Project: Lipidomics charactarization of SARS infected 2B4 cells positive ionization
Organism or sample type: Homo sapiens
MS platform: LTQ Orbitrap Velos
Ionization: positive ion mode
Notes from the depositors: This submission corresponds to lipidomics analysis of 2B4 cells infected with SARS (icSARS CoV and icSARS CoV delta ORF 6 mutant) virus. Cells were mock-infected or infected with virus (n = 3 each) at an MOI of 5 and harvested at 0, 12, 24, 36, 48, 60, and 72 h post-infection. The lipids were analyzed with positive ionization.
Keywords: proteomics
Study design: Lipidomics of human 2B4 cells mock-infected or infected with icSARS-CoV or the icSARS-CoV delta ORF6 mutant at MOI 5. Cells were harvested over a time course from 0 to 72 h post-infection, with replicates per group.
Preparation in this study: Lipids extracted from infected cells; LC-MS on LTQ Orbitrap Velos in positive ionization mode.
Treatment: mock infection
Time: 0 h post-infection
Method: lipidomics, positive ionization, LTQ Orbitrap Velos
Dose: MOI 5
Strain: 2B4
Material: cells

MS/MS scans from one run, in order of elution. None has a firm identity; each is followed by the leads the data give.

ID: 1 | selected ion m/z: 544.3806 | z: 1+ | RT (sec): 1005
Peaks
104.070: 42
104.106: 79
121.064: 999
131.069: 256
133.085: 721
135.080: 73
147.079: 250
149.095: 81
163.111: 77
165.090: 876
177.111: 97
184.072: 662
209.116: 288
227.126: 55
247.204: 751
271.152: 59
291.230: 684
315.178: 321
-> Candidate ion formulas, none certain: C29H54NO8+ (100% of fragment height). Assuming C29H54NO8+: peaks explained: 315.178 C16H27O6+, 291.230 C19H31O2+, 271.152 C14H23O5+, 247.204 C17H27O+, 227.126 C12H19O4+, 209.116 C12H17O3+, 165.090 C10H13O2+, 163.111 C11H15O+, 149.095 C10H13O+, 147.079 C10H11O+, 135.080 C9H11O+, 131.069 C6H11O3+, 121.064 C8H9O+.

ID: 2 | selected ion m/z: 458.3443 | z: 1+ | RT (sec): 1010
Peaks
121.064: 739 C8H9O+
133.085: 999
147.079: 125 C10H11O+
149.095: 58 C10H13O+
163.110: 42 C11H15O+
165.090: 972 C10H13O2+
177.111: 139
199.132: 235 C11H19O3+
209.115: 378 C12H17O3+
227.126: 93 C12H19O4+
247.204: 313 C17H27O+
270.277: 56 C17H36NO+
271.152: 84 C14H23O5+
288.288: 59 C17H38NO2+
291.230: 500
304.282: 81 C17H38NO3+
315.178: 939 C16H27O6+
441.316: 41 C25H45O6+ (NH3 lost)
-> Tentatively CCCCCCC(C)(C)c1ccc(OCCOCCOCCOCCOCCO)cc1 or a related isomer (C25H44O6, [M+NH4]+). Likely class: Benzene and substituted derivatives. Estimated probability 0.52.
Possible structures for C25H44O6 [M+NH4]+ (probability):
- CCCCCCC(C)(C)c1ccc(OCCOCCOCCOCCOCCO)cc1 (0.32)
- CCCCCCCCCc1ccc(OCCOCCOCCOCCOCCO)cc1 (0.11)
- CCCCCC(C)(CC)c1ccc(OCCOCCOCCOCCOCCO)cc1 (0.04)
- CCC(C)CCC(CC)c1ccc(OCCOCCOCCOCCOCCO)cc1 (0.04)
- not listed (0.49)

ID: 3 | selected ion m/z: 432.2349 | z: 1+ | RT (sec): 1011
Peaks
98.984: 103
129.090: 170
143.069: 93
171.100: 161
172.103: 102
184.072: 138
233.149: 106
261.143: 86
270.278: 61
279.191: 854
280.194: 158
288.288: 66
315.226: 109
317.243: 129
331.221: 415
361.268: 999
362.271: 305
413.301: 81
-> Tentative composition C24H34NO6+. A better scan would help confirm this.

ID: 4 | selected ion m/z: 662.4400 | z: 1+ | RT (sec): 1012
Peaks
103.038: 189 C4H7O3+
117.054: 999 C5H9O3+
117.090: 44 C6H13O2+
121.064: 310 C8H9O+
133.085: 105 C6H13O3+
135.080: 35
147.079: 205 C10H11O+
149.095: 72 C10H13O+
161.080: 122 C7H13O4+
163.110: 59 C11H15O+
165.090: 191 C10H13O2+
209.115: 34
247.204: 534 C17H27O+
261.220: 35
291.230: 344 C19H31O2+
-> Tentatively CCCCCCCCCc1ccc(OCCOCCOCCOCCOCCOCCOCCOCCOCC(=O)OC)cc1 or a related isomer (C34H60O11, [M+NH4]+). Likely class: Phenol ethers. Estimated probability 0.52.
Possible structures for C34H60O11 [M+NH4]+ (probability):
- CCCCCCCCCc1ccc(OCCOCCOCCOCCOCCOCCOCCOCCOCC(=O)OC)cc1 (0.41)
- CCCCCCCCCc1ccc(OCCOCCOCCOCCOCCOCCOCCOCCOCCC(=O)O)cc1 (0.17)
- not listed (0.42)

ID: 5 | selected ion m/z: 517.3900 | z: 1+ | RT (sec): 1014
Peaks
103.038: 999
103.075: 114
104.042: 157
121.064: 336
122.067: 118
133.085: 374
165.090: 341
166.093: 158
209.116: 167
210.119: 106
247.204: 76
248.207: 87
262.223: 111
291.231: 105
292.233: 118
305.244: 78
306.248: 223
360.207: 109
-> By mass alone: 133.085 C6H13O3+, 121.064 C8H9O+, 103.075 C5H11O2+, 103.038 C4H7O3+. Possible markers: 133.085 (polyethylene glycol unit).

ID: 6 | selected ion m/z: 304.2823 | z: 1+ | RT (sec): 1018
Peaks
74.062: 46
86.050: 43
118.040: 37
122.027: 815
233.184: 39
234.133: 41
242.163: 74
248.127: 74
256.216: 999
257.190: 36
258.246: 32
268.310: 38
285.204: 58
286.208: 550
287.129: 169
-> The ion is C17H38NO3+. A better scan would help confirm this. Much of the strong signal is not assigned to this ion.

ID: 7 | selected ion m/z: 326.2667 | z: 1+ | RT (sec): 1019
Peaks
95.049: 78 C6H7O+
121.064: 481 C8H9O+
135.080: 98 C9H11O+
136.083: 82
144.062: 62
153.069: 107
165.090: 330 C10H13O2+
183.100: 999 C10H15O3+
233.034: 283
241.215: 108 C15H29O2+ (C4H7NO lost)
251.046: 105
269.115: 140
269.150: 63
270.117: 291
270.151: 160
308.205: 141
308.258: 96
326.270: 409 C19H36NO3+ (precursor)
-> Tentative composition C19H36NO3+. Estimated probability 0.57.
Possible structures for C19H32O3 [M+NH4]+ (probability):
- 2-[2-(4-nonylphenoxy)ethoxy]ethanol, CCCCCCCCCc1ccc(OCCOCCO)cc1 (0.28)
- not listed (0.72)

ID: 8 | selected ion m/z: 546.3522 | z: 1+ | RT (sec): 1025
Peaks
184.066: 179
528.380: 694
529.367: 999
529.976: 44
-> The ion is C28H53NO7P+. A better scan would help confirm this. Much of the strong signal is not assigned to this ion.

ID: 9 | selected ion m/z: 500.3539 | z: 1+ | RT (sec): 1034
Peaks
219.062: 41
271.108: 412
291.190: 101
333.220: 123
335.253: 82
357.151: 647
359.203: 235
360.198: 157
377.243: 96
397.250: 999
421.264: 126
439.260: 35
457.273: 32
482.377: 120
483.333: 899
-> Tentative composition C27H50NO7+. A better scan would help confirm this.

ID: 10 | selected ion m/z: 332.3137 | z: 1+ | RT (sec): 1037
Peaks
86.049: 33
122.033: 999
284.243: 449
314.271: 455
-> The ion is C19H42NO3+. A better scan would help confirm this. Much of the strong signal is not assigned to this ion.

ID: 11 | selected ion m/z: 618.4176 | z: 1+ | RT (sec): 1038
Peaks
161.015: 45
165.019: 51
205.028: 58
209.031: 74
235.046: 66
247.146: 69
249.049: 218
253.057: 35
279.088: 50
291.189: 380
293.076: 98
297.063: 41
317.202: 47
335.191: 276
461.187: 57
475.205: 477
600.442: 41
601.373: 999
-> Tentative composition C32H60NO10+. A better scan would help confirm this. Much of the strong signal is not assigned to this ion.

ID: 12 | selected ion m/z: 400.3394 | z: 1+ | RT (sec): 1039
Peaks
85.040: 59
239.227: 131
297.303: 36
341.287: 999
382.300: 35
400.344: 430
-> The ion is C23H46NO4+. A better scan would help confirm this. Much of the strong signal is not assigned to this ion.

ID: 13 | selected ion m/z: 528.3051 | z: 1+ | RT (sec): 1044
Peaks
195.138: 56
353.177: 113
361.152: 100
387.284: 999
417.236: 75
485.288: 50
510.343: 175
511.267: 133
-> The ion is C27H47NO7P+. A better scan would help confirm this.

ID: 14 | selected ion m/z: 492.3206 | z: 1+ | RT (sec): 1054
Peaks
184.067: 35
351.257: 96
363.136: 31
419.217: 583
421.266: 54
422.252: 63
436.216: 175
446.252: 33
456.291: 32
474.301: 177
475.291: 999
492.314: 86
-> Tentative composition C28H47NO4P+. A better scan would help confirm this.

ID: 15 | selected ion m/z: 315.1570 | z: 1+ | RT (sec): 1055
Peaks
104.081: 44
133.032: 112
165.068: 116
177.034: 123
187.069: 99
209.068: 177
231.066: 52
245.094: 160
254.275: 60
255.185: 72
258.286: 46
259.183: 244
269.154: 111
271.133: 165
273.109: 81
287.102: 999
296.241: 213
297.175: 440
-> Tentative composition C19H23O4+. A better scan would help confirm this.

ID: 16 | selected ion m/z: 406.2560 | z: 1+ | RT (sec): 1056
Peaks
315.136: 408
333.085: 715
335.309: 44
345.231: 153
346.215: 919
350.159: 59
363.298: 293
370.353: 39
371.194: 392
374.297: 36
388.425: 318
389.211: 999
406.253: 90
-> Tentative composition C23H36NO5+. A better scan would help confirm this. Much of the strong signal is not assigned to this ion.

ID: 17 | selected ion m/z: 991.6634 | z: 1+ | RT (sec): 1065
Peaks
478.325: 141 C24H49NO6P+
496.349: 999
510.334: 66 C35H44NO2+
599.406: 360 C28H59N2O11+
-> The ion is C48H101N2O14P2+. A better scan would help confirm this. Estimated probability 0.97.

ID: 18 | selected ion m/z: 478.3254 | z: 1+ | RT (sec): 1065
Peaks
95.085: 9
124.999: 64 C2H6O4P+
163.015: 114 C5H8O4P+
181.025: 44 C5H10O5P+
184.072: 29 C5H15NO4P+
239.236: 12 C16H31O+
283.262: 18 C18H35O2+
419.253: 264 C21H40O6P+ (C3H9N lost)
420.257: 20
478.326: 999 C24H49NO6P+ (precursor)
-> Probably LPC O-16:2, C24H48NO6P, as [M+H]+. Estimated probability 0.74.

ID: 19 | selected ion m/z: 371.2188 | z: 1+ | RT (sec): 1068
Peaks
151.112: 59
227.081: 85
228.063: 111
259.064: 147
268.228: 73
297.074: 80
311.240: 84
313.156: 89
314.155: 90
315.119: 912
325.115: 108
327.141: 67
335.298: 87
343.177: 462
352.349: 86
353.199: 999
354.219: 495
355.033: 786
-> Tentative composition C23H31O4+. A better scan would help confirm this. Much of the strong signal is not assigned to this ion.

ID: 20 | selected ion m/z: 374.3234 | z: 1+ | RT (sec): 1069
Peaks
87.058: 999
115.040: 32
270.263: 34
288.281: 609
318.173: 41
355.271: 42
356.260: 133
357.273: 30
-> The ion is C21H44NO4+. A better scan would help confirm this. Much of the strong signal is not assigned to this ion.

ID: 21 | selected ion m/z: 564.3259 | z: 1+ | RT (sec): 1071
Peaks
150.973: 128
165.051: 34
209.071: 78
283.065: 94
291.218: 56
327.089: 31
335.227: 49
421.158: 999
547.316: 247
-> Candidate ion formulas, none certain: C25H52NNaO9P+ (80% of fragment height).

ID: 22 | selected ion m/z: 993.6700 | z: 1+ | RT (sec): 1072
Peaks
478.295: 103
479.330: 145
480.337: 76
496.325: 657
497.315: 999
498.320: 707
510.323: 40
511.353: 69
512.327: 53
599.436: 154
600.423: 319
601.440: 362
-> Tentative composition C48H101N2O14P2+. The selected precursor is its M+2 isotope peak. Estimated probability 0.65.

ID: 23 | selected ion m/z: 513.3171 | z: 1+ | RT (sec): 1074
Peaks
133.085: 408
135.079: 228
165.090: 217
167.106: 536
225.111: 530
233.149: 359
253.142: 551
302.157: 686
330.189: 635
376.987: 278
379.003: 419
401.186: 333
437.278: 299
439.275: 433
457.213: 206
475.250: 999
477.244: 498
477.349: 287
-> Unassigned.

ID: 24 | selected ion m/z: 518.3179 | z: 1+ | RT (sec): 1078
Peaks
104.106: 548 C5H14NO+
146.981: 102 C2H5NaO4P+
313.272: 70 C19H37O3+
459.245: 999 C21H41NaO7P+ (C3H9N lost)
518.319: 50 C24H50NNaO7P+ (precursor)
-> Probably LPC 16:0, C24H50NO7P, as [M+Na]+. Estimated probability 0.73.

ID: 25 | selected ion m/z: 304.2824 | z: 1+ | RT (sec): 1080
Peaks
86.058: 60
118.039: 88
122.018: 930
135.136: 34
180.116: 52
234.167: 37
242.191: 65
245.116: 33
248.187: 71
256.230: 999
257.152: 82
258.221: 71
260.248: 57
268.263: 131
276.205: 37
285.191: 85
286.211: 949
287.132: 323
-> Tentative composition C17H38NO3+. A better scan would help confirm this. Much of the strong signal is not assigned to this ion.
